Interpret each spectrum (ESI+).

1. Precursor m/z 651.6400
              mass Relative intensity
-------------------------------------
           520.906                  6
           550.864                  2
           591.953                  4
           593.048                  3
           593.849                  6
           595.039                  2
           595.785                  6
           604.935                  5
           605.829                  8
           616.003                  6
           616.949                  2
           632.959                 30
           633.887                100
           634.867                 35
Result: Reads as inorganic or metal-containing ion. Confidence 0.65. tR 3867 s.

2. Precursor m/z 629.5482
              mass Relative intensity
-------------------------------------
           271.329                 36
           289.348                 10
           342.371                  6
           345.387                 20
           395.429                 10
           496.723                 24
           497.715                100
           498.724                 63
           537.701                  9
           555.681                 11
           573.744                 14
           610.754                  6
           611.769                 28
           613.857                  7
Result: Reads as inorganic or metal-containing ion. Confidence 0.65. tR 3828 s.

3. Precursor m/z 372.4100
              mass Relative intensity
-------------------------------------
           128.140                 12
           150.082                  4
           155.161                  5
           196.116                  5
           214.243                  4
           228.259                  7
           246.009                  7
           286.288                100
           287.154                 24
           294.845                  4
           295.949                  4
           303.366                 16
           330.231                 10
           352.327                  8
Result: Best ion formula, uncertain: C24H52NO+. What was isolated is the M+2 isotope of that ion. tR 3858 s.

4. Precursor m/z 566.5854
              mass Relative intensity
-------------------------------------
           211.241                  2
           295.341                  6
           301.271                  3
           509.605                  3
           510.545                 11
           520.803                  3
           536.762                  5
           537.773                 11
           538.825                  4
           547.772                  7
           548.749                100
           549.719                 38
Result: Reads as inorganic or metal-containing ion. Confidence 0.65. tR 3842 s.

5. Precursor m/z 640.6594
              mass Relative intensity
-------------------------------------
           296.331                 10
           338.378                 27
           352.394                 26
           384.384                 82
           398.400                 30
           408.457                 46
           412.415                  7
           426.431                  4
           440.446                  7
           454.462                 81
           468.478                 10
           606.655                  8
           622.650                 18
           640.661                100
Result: Best ion formula, uncertain: C41H86NO3+. Confidence 0.82. tR 3859 s.
Annotated peaks: 640.661: C41H86NO3+ (precursor); 622.650: C41H84NO2+ loss of H2O; 468.478: C30H62NO2+; 454.462: C29H60NO2+; 440.446: C28H58NO2+; 426.431: C27H56NO2+; 412.415: C26H54NO2+; 408.457: C28H58N+; 398.400: C25H52NO2+; 384.384: C24H50NO2+; 352.394: C24H50N+; 338.378: C23H48N+; 296.331: C20H42N+

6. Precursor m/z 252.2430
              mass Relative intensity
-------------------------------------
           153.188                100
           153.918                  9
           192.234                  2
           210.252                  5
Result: The ion is C15H30N3+. This scan alone may not settle the call. Some main peaks are unassigned, so the spectrum may be mixed. tR 3870 s.

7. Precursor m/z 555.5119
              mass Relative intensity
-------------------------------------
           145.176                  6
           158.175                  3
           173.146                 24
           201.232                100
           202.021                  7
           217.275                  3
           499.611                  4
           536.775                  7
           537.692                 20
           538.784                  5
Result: Candidate ion formulas, none certain: C33H67N2O4+ 0.08. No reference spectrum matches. tR 3860 s.

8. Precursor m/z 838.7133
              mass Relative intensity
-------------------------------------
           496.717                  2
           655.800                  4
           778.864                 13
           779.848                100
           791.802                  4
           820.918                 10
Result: Best ion formula, uncertain: C50H96NO8+. Another ion of the same compound would help confirm this. Some main peaks are unassigned, so the spectrum may be mixed. tR 3831 s.

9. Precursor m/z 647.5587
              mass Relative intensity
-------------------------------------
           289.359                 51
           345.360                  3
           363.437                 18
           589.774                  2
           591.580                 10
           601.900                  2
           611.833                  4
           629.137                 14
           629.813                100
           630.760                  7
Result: Reads as inorganic or metal-containing ion. Confidence 0.65. tR 3830 s.

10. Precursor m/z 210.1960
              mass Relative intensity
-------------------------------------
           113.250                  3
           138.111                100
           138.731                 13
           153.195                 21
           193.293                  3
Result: The ion is C12H24N3+. This scan alone may not settle the call. Some main peaks are unassigned, so the spectrum may be mixed. tR 3857 s.

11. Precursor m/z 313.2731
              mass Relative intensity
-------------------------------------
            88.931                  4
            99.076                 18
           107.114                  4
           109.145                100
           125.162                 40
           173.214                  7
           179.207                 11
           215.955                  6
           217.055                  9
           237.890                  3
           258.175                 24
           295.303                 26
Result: The ion is C19H37O3+. This scan alone may not settle the call. Some main peaks are unassigned, so the spectrum may be mixed. tR 3834 s.

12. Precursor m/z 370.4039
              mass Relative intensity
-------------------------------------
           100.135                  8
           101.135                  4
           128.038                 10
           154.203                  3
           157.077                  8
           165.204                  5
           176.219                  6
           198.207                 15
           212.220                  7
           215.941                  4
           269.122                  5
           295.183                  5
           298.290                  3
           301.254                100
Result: The ion is C24H52NO+. This scan alone may not settle the call. Some main peaks are unassigned, so the spectrum may be mixed. tR 3856 s.

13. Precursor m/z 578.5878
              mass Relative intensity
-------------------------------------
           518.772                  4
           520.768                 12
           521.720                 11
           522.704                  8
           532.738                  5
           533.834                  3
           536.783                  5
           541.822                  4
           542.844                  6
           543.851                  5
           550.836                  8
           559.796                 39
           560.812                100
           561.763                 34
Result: Reads as inorganic or metal-containing ion. Confidence 0.65. tR 3825 s.

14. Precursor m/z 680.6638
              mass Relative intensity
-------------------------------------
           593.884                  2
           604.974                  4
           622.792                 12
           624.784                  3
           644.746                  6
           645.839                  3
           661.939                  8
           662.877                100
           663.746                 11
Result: Reads as inorganic or metal-containing ion. Confidence 0.65. tR 3863 s.

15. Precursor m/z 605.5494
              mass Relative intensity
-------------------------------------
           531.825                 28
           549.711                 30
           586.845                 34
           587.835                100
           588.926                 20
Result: The ion is C39H73O4+. This scan alone may not settle the call. tR 3837 s.

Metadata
Species: Homo sapiens
Mass spectrometer: LTQ Orbitrap Velos
Material: primary human airway epithelial cells
Time: 12 h
Treatment: icMERS-CoV infection
Method: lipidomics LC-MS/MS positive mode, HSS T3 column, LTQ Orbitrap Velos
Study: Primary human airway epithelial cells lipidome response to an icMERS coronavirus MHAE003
Keywords: omics, lipidomics, MERS-CoV, CoronaMassKB
